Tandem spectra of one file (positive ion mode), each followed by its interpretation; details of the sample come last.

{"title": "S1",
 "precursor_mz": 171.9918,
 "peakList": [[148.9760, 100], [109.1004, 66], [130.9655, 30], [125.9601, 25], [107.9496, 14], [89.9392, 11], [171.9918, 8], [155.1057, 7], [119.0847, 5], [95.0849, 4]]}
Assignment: Likely inorganic or metal-containing ion. (p = 0.80). Retention time: 3.8 min.

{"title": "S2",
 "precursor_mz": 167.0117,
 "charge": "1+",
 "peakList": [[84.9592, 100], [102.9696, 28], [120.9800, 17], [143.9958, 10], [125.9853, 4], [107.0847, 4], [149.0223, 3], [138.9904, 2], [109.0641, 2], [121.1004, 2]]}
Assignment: Likely inorganic or metal-containing ion. (p = 0.80). Retention time: 3.8 min.

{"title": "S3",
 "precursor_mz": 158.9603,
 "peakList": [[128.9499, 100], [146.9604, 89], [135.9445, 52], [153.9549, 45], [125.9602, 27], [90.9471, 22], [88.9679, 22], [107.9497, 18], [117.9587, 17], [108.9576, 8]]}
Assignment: Likely inorganic or metal-containing ion. (p = 0.80). Retention time: 3.9 min.

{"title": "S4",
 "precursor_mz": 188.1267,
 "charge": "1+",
 "peakList": [[170.1162, 100, "C9H16NO2+ (loss of H2O)"], [125.0951, 36, "C8H13O+ (loss of CH5NO2)"], [107.0847, 30, "C8H11+ (loss of CH7NO3)"], [97.1004, 25, "C7H13+ (loss of C2H5NO3)"], [135.0793, 25, "C9H11O+ (loss of 2 H2O + NH3)"], [153.0898, 20, "C9H13O2+ (loss of H2O + NH3)"], [142.1215, 20, "C8H16NO+ (loss of CH2O2)"], [124.1111, 13, "C8H14N+ (loss of CH2O2 + H2O)"], [83.0850, 10, "C6H11+"], [152.1058, 10, "C9H14NO+ (loss of 2 H2O)"]]}
Assignment: Tentatively 9-amino-9-oxononanoic acid, NC(=O)CCCCCCCC(=O)O (C9H17NO3, [M+H]+). (p = 0.53). Retention time: 3.9 min.
Ranked candidates for C9H17NO3 [M+H]+: 9-amino-9-oxononanoic acid, NC(=O)CCCCCCCC(=O)O: 53%; 8-amino-7-oxononanoic acid, CC(N)C(=O)CCCCCC(=O)O: 7%; 8-amino-2-methyl-8-oxooctanoic acid, CC(CCCCCC(N)=O)C(=O)O: 5%; something else: 35%

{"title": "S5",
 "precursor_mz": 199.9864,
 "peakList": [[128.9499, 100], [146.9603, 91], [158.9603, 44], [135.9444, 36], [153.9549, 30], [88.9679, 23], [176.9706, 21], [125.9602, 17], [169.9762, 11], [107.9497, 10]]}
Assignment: Likely inorganic or metal-containing ion. (p = 0.80). Retention time: 3.9 min.

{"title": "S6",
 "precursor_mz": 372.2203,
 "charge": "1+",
 "peakList": [[117.0538, 100, "C5H9O3+"], [89.0592, 37, "C4H9O2+ from *CCOCCO"], [133.0850, 30, "C6H13O3+ from *CCOCCOCCO"], [103.0746, 17, "C5H11O2+"], [355.1941, 15, "C15H31O9+ (loss of NH3)"], [103.0383, 13, "C4H7O3+"], [87.0435, 11, "C4H7O2+"], [161.0799, 10, "C7H13O4+"], [177.1109, 7, "C8H17O4+ from *CCOCCOCCOCCO"], [147.1003, 7, "C7H15O3+"]]}
Assignment: [M+NH4]+ of C15H30O9, probably COC(=O)COCCOCCOCCOCCOCCOCCO. Class: Carboxylic acids and derivatives. (p = 0.72). Retention time: 3.9 min.
Ranked candidates for C15H30O9 [M+NH4]+: COC(=O)COCCOCCOCCOCCOCCOCCO: 72%; O=C(O)CCOCCOCCOCCOCCOCCOCCO: 5%; something else: 23%

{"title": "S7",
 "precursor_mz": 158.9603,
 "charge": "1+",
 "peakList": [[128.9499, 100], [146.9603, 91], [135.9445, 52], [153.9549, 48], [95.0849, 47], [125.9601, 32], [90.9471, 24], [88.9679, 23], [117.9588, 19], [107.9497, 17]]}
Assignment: Likely inorganic or metal-containing ion. (p = 0.80). Retention time: 4.0 min.

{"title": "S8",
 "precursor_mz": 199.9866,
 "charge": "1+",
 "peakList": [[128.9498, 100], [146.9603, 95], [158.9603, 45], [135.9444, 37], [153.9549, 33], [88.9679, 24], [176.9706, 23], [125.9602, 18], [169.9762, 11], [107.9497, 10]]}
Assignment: Likely inorganic or metal-containing ion. (p = 0.80). Retention time: 4.0 min.

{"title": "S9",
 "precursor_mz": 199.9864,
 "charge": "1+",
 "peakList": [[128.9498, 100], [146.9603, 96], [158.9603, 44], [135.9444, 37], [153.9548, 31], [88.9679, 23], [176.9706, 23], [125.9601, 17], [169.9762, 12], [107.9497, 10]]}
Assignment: Likely inorganic or metal-containing ion. (p = 0.80). Retention time: 4.1 min.

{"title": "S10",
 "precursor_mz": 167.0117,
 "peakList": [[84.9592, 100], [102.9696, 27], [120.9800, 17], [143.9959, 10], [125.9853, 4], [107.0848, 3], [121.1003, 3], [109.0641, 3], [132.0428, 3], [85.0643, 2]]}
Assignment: Likely inorganic or metal-containing ion. (p = 0.80). Retention time: 4.1 min.

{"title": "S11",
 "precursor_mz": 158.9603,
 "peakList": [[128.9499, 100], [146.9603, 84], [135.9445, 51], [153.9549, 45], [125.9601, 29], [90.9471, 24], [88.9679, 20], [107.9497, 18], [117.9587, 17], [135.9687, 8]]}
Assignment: Likely inorganic or metal-containing ion. (p = 0.80). Retention time: 4.1 min.

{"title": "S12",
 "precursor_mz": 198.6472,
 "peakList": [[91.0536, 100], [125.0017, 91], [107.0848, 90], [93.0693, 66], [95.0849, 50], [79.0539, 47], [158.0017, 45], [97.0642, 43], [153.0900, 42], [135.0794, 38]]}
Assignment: No formula scored well. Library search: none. Retention time: 4.1 min.

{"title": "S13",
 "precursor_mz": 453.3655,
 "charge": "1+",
 "peakList": [[453.3671, 100, "C26H49N2O4+ (precursor)"], [131.1170, 79, "C6H15N2O+"], [114.0906, 66, "C6H12NO+"], [199.1791, 55, "C11H23N2O+"], [81.0695, 18, "C6H9+"], [435.3354, 9], [109.1005, 6, "C8H13+"], [209.1633, 5, "C12H21N2O+"], [121.1003, 5, "C9H13+"], [322.2474, 5]]}
Assignment: Ion C26H49N2O4+, likely [M+H]+ of C26H48N2O4; structure open. (p = 0.71). Retention time: 4.2 min.

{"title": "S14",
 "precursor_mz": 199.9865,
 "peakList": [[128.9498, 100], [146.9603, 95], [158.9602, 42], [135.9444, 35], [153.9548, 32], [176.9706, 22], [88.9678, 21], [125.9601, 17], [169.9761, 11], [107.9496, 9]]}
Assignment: Likely inorganic or metal-containing ion. (p = 0.80). Retention time: 4.5 min.

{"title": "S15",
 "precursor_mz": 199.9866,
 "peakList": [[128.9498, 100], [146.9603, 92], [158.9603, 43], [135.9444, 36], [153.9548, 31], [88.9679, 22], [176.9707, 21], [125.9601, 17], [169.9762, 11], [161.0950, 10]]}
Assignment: Likely inorganic or metal-containing ion. (p = 0.80). Retention time: 4.7 min.

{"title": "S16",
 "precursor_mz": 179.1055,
 "peakList": [[179.1054, 100, "C11H15O2+ (precursor)"], [133.1003, 45, "C10H13+ (loss of CH2O2)"], [161.0951, 27, "C11H13O+ (loss of H2O)"], [107.0848, 19, "C8H11+ (loss of C3H4O2)"], [105.0692, 8, "C8H9+ (loss of C3H6O2)"], [93.0693, 8, "C7H9+ (loss of C4H6O2)"], [136.0453, 6], [123.0796, 6, "C8H11O+ (loss of C3H4O)"], [91.0536, 4, "C7H7+ (loss of C4H8O2)"], [119.0847, 4, "C9H11+ (loss of C2H4O2)"]]}
Assignment: Ion C11H15O2+, likely [M+H]+ of C11H14O2; structure open. (p = 0.76). Retention time: 4.7 min.
Ranked candidates: Loliolide, CC1(C)CC(O)CC2(C)OC(=O)C=C12 as [M+H-H2O]+: 19%; 4a,7-dimethyl-6,8a-dihydro-5H-chromen-2-one, CC1=CC2OC(=O)C=CC2(C)CC1 as [M+H]+: 4%; something else: 77%

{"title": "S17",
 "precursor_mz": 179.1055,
 "peakList": [[179.1055, 100, "C11H15O2+ (precursor)"], [133.1003, 46, "C10H13+ (loss of CH2O2)"], [161.0951, 29, "C11H13O+ (loss of H2O)"], [107.0848, 20, "C8H11+ (loss of C3H4O2)"], [146.9604, 13], [128.9498, 12], [105.0692, 11, "C8H9+ (loss of C3H6O2)"], [93.0693, 9, "C7H9+ (loss of C4H6O2)"], [119.0847, 8, "C9H11+ (loss of C2H4O2)"], [95.0485, 6, "C6H7O+ (loss of C5H8O)"]]}
Assignment: Ion C11H15O2+, likely [M+H]+ of C11H14O2; structure open. (p = 0.76). Retention time: 4.8 min.
Ranked candidates: Loliolide, CC1(C)CC(O)CC2(C)OC(=O)C=C12 as [M+H-H2O]+: 19%; 4a,7-dimethyl-6,8a-dihydro-5H-chromen-2-one, CC1=CC2OC(=O)C=CC2(C)CC1 as [M+H]+: 4%; something else: 77%

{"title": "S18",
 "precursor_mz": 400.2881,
 "peakList": [[89.0591, 100, "C4H9O2+"], [103.0746, 80, "C5H11O2+"], [147.1005, 51, "C7H15O3+"], [133.0850, 30, "C6H13O3+"], [383.2615, 28, "C18H39O8+ (loss of NH3)"], [161.1161, 24, "C8H17O3+"], [205.1420, 18, "C10H21O4+"], [101.0590, 17, "C5H9O2+"], [117.0902, 11, "C6H13O2+"], [191.1266, 10, "C9H19O4+"]]}
Assignment: Ion C18H42NO8+, likely [M+NH4]+ of C18H38O8; structure open. Class: Organooxygen compounds. (p = 0.85). Retention time: 5.0 min.

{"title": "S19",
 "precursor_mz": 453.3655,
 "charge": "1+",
 "peakList": [[453.3658, 100, "C26H49N2O4+ (precursor)"], [131.1170, 74, "C6H15N2O+"], [114.0906, 63, "C6H12NO+"], [199.1791, 52, "C11H23N2O+"], [151.1107, 13, "C10H15O+"], [127.1109, 10, "C8H15O+"], [143.1167, 8, "C7H15N2O+"], [133.1002, 7, "C10H13+"], [389.1909, 6], [93.0693, 6, "C7H9+"]]}
Assignment: Ion C26H49N2O4+, likely [M+H]+ of C26H48N2O4; structure open. (p = 0.71). Retention time: 5.0 min.

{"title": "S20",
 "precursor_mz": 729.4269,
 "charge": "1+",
 "peakList": [[711.4169, 100, "C40H59N2O9+ (loss of H2O)"], [729.4280, 70, "C40H61N2O10+ (precursor)"], [693.4066, 59, "C40H57N2O8+ (loss of 2 H2O)"], [135.0795, 48, "C9H11O+"], [675.3958, 40, "C40H55N2O7+ (loss of 3 H2O)"], [110.0957, 22, "C7H12N+"], [107.0848, 15, "C8H11+"], [109.1006, 10, "C8H13+"], [657.3846, 9, "C40H53N2O6+ (loss of H8O4)"], [93.0693, 7, "C7H9+"]]}
Assignment: Ion C40H61N2O10+, likely [M+H]+ of C40H60N2O10; structure open. (p = 0.76). Retention time: 5.0 min.

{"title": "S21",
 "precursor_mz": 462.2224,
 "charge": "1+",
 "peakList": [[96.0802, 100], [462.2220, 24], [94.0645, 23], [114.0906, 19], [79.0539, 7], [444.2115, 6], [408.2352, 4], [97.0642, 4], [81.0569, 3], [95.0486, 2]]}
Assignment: Candidate ion formulas, none certain: C21H37NO8P+, score 0.89. If right, neutral C21H36NO8P, [M+H]+. Under C21H37NO8P+: fragments: 444.2115 C21H35NO7P+, 114.0906 C6H12NO+, 96.0802 C6H10N+, 94.0645 C6H8N+, 79.0539 C6H7+. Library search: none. Retention time: 5.2 min.

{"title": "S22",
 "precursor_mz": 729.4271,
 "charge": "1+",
 "peakList": [[711.4168, 100, "C40H59N2O9+ (loss of H2O)"], [135.0795, 60, "C9H11O+"], [693.4066, 37, "C40H57N2O8+ (loss of 2 H2O)"], [729.4283, 34, "C40H61N2O10+ (precursor)"], [675.3958, 22, "C40H55N2O7+ (loss of 3 H2O)"], [107.0848, 17, "C8H11+"], [110.0957, 15, "C7H12N+"], [93.0693, 7, "C7H9+"], [105.0691, 5, "C8H9+"], [91.0536, 5, "C7H7+"]]}
Assignment: Ion C40H61N2O10+, likely [M+H]+ of C40H60N2O10; structure open. (p = 0.76). Retention time: 5.3 min.

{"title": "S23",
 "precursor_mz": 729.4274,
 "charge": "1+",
 "peakList": [[711.4168, 100, "C40H59N2O9+ (loss of H2O)"], [729.4281, 91, "C40H61N2O10+ (precursor)"], [135.0794, 53, "C9H11O+"], [693.4066, 42, "C40H57N2O8+ (loss of 2 H2O)"], [107.0848, 16, "C8H11+"], [675.3956, 15, "C40H55N2O7+ (loss of 3 H2O)"], [276.1941, 13, "C17H26NO2+"], [163.1342, 11, "C11H17N+•"], [110.0958, 9, "C7H12N+"], [124.1112, 8, "C8H14N+"]]}
Assignment: Ion C40H61N2O10+, likely [M+H]+ of C40H60N2O10; structure open. (p = 0.74). Retention time: 5.4 min.

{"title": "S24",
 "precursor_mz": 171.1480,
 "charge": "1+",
 "peakList": [[171.1480, 100, "C9H19N2O+ (precursor)"], [89.0704, 68, "C3H9N2O+ (loss of C6H10)"], [111.0432, 31], [153.0899, 15], [83.0850, 12, "C6H11+ (loss of C3H8N2O)"], [125.0952, 3, "C8H13O+ (loss of CH6N2)"], [100.1113, 2], [88.9520, 2], [148.0173, 2], [97.1005, 1]]}
Assignment: Ion C9H19N2O+, likely [M+H]+ of C9H18N2O; structure open. (p = 0.88). Retention time: 5.4 min.
Ranked candidates for C9H18N2O [M+H]+: 3-Cyclohexyl-1,1-dimethylurea, CN(C)C(=O)NC1CCCCC1: 24%; 1-Cyclohexyl-3-ethylurea, CCNC(=O)NC1CCCCC1: 5%; something else: 71%

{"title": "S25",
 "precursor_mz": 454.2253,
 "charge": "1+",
 "peakList": [[159.0641, 100, "C7H11O4+"], [117.0539, 90, "C5H9O3+"], [275.1111, 32, "C12H19O7+"], [226.1422, 32, "C12H20NO3+"], [95.0485, 27, "C6H7O+"], [436.2617, 26], [233.1007, 24, "C10H17O6+"], [84.0803, 21], [109.1004, 21, "C8H13+"], [95.0851, 20, "C7H11+"]]}
Assignment: Tentative composition C19H36NO11+. (p = 0.83). Retention time: 5.5 min.

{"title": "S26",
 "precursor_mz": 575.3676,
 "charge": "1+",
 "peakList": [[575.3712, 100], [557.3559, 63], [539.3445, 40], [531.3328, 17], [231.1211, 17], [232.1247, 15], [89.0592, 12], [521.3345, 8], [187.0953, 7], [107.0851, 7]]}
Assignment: Precursor loses H2O to 557.3559. Small ions: 107.0851 C8H11+, 89.0592 C4H9O2+. Often a marker: 89.0592 (polyethylene glycol unit); isomers are possible. No formula scored well. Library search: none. Retention time: 5.5 min.

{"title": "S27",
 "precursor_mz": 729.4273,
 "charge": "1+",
 "peakList": [[729.4279, 100, "C40H61N2O10+ (precursor)"], [711.4174, 95, "C40H59N2O9+ (loss of H2O)"], [135.0795, 70, "C9H11O+"], [693.4067, 55, "C40H57N2O8+ (loss of 2 H2O)"], [110.0957, 38, "C7H12N+"], [675.3967, 35, "C40H55N2O7+ (loss of 3 H2O)"], [107.0848, 25, "C8H11+"], [669.4064, 12, "C38H57N2O8+ (loss of C2H4O2)"], [93.0693, 11, "C7H9+"], [124.1113, 10, "C8H14N+"]]}
Assignment: Ion C40H61N2O10+, likely [M+H]+ of C40H60N2O10; structure open. (p = 0.76). Retention time: 5.5 min.

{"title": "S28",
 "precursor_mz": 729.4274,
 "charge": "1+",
 "peakList": [[729.4275, 100, "C40H61N2O10+ (precursor)"], [711.4169, 94, "C40H59N2O9+ (loss of H2O)"], [135.0795, 64, "C9H11O+"], [693.4064, 55, "C40H57N2O8+ (loss of 2 H2O)"], [110.0957, 43, "C7H12N+"], [675.3959, 31, "C40H55N2O7+ (loss of 3 H2O)"], [107.0848, 25, "C8H11+"], [93.0693, 13, "C7H9+"], [109.1005, 12, "C8H13+"], [124.1113, 11, "C8H14N+"]]}
Assignment: Ion C40H61N2O10+, likely [M+H]+ of C40H60N2O10; structure open. (p = 0.76). Retention time: 5.6 min.

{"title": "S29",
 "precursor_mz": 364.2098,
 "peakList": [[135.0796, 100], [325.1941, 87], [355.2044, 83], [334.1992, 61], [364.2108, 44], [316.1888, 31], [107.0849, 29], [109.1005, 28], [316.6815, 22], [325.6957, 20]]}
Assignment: Precursor loses CH2O to 334.1992. Small ions: 135.0796 C9H11O+, 109.1005 C8H13+, 107.0849 C8H11+. No formula scored well. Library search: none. Retention time: 5.7 min.

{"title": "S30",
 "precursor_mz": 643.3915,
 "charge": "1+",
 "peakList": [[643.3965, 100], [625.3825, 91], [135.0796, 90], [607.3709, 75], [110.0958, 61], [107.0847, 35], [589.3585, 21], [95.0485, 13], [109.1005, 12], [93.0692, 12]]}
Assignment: Precursor loses H2O to 625.3825, 2 H2O to 607.3709. Candidate ion formulas, none certain: C36H55N2O8+, score 0.65. If right, neutral C36H54N2O8, [M+H]+. Under C36H55N2O8+: fragment formulas: 625.3825 C36H53N2O7+, 607.3709 C36H51N2O6+, 589.3585 C36H49N2O5+, 135.0796 C9H11O+, 110.0958 C7H12N+, 109.1005 C8H13+, 107.0847 C8H11+, 95.0485 C6H7O+, 93.0692 C7H9+. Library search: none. Retention time: 5.7 min.

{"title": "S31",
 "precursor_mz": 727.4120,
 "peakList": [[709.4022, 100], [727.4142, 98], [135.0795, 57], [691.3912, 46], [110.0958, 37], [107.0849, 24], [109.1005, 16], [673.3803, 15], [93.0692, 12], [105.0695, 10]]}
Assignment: Precursor loses H2O to 709.4022, 2 H2O to 691.3912, 3 H2O to 673.3803. Candidate ion formulas, none certain: C40H59N2O10+, score 0.68. If right, neutral C40H58N2O10, [M+H]+. Under C40H59N2O10+: main product ions: 709.4022 C40H57N2O9+, 691.3912 C40H55N2O8+, 673.3803 C40H53N2O7+, 135.0795 C9H11O+, 110.0958 C7H12N+, 109.1005 C8H13+, 107.0849 C8H11+, 105.0695 C8H9+, 93.0692 C7H9+. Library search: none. Retention time: 5.7 min.

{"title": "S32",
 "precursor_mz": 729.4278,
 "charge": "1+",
 "peakList": [[135.0795, 100, "C9H11O+"], [711.4167, 99, "C40H59N2O9+ (loss of H2O)"], [729.4283, 82, "C40H61N2O10+ (precursor)"], [693.4067, 64, "C40H57N2O8+ (loss of 2 H2O)"], [107.0848, 47, "C8H11+"], [110.0957, 46, "C7H12N+"], [675.3962, 31, "C40H55N2O7+ (loss of 3 H2O)"], [91.0537, 13, "C7H7+"], [93.0693, 13, "C7H9+"], [109.1004, 12, "C8H13+"]]}
Assignment: Ion C40H61N2O10+, likely [M+H]+ of C40H60N2O10; structure open. (p = 0.76). Retention time: 5.7 min.

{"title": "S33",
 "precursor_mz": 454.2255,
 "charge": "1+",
 "peakList": [[159.0644, 100, "C7H11O4+"], [95.0486, 56, "C6H7O+"], [210.1481, 49, "C12H20NO2+"], [107.0849, 49, "C8H11+"], [100.1114, 47], [83.0488, 45, "C5H7O+"], [119.0849, 44, "C9H11+"], [109.0642, 42, "C7H9O+"], [139.0746, 40, "C8H11O2+"], [105.0692, 39, "C8H9+"]]}
Assignment: Tentative composition C19H36NO11+. A better scan would help confirm this. (p = 0.88). Retention time: 5.7 min.

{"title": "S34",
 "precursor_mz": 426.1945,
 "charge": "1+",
 "peakList": [[408.2274, 100], [159.0642, 61, "C7H11O4+"], [117.0538, 21, "C5H9O3+"], [173.0797, 14, "C8H13O4+"], [113.0589, 12, "C6H9O2+"], [171.0640, 12, "C8H11O4+"], [289.1263, 11, "C13H21O7+"], [229.1055, 7, "C11H17O5+"], [233.1004, 6, "C10H17O6+"], [275.1106, 5, "C12H19O7+"]]}
Assignment: Ion C17H32NO11+, likely [M+NH4]+ of C17H28O11; structure open. (p = 0.94). Retention time: 5.7 min.

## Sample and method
Source given for the study: environmental samples
Mass spectrometer: Q Exactive
Preparation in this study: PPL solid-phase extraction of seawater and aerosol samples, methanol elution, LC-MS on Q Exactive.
This injection: time: bloom 3; extract: PPL solid-phase extraction, methanol elution
Data set: IIN - MART2018 Sea Spray Aerosol
Tags: Aerosol, DOM, Sea Spray Aerosol, Non-targted metabolomics
MassIVE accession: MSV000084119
